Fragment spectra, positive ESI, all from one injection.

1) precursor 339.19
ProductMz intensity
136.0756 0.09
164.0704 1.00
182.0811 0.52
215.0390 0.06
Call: Small ions: 136.0756 C8H10NO+. Eluted at 173 s.

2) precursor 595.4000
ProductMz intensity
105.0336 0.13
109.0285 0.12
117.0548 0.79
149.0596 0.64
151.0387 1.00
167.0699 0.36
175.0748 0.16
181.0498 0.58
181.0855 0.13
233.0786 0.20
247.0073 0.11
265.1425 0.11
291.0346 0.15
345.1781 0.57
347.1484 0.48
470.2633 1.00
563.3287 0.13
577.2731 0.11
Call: Small ions: 117.0548 C5H9O3+, 109.0285 C6H5O2+. Eluted at 171 s.

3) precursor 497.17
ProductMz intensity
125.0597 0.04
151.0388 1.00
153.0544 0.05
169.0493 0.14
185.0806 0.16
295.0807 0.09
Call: No annotation. Eluted at 180 s.

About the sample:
Organisms in the study include: Homo sapiens, Felis catus
Mass spectrometer: qExactive
Preparation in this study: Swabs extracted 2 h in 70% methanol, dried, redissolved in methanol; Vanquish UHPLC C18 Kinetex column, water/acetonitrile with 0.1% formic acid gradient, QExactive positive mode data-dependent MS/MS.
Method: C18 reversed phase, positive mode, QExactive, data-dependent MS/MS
Extract: 70% methanol swab extract
Study: Fermentation Festival Samples GNPS
MassIVE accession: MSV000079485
